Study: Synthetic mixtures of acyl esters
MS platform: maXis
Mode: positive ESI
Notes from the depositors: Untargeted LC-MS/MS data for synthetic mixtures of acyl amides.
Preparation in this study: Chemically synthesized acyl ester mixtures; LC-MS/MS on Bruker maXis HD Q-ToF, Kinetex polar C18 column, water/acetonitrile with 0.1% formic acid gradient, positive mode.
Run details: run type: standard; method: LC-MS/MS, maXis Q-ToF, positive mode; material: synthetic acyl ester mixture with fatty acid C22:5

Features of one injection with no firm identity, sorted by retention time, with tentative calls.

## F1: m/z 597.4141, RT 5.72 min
- > 20 %: 197.1316 [C15H17+]; 235.1640; 307.1900 [C18H27O4+]; 385.2371 [C24H33O4+]; 431.2772 [C26H39O5+]; 441.2926; 471.3090 [C29H43O5+]; 511.3359; 597.4151 [precursor]
- ≤ 20 %: 157.0998; 199.1479 [C15H19+]; 219.1010 [C13H15O3+]; 390.2807; 579.4078
Best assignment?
Best ion formula, uncertain: C37H57O6+.

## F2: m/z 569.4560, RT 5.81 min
- > 20 %: 145.1003; 157.0992; 159.1165; 171.1164; 173.1317; 183.1181; 187.1477 [C14H19+]; 311.2378; 329.2483; 551.4458 [C37H59O3+ loss of H2O]; 569.4572 [precursor]
- ≤ 20 %: 199.1471 [C15H19+]; 213.1611; 309.2190 [C22H29O+]
Best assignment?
Ion formula C37H61O4+; adduct and structure open. Likely class: Fatty Acyls.

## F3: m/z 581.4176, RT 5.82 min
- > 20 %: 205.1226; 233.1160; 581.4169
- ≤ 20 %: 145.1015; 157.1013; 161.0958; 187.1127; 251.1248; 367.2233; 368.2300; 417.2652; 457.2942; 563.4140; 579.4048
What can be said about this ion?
No formula scored well. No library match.

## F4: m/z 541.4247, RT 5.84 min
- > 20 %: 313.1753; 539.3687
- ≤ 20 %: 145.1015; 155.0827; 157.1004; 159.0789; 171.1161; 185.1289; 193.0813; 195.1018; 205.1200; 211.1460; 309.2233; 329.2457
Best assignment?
No formula scored well. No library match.

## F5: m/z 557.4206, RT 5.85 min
- > 20 %: 145.0993; 147.1158; 149.0955 [C10H13O+]; 155.0844 [C12H11+]; 157.1004; 159.1154; 169.1013; 171.1152; 197.1338; 215.1430 [C15H19O+]; 237.1634 [C18H21+]; 255.1730 [C18H23O+]; 271.2056 [C19H27O+]; 327.2332
What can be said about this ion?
Best ion formula, uncertain: C35H57O5+.

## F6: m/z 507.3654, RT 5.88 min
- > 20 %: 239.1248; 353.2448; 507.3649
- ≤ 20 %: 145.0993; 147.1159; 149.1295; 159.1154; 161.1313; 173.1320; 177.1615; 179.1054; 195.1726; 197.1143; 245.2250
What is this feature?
No formula scored well. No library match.

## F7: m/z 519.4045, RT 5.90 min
- > 20 %: 173.1319; 191.1425 [C13H19O+]
- ≤ 20 %: 145.1005; 147.1167; 157.1006; 169.1004; 171.1169; 174.1340; 175.1111 [C12H15O+]; 192.1465; 215.1434; 233.1523 [C15H21O2+]; 323.2567 [C20H35O3+]; 517.3686
Annotation?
C32H55O5+; most likely C32H54O5 as [M+H]+. No structure assigned.

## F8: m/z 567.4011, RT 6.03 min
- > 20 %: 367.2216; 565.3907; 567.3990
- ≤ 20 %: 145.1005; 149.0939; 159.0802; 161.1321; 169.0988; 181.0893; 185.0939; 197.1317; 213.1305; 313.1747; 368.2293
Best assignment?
No formula scored well. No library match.
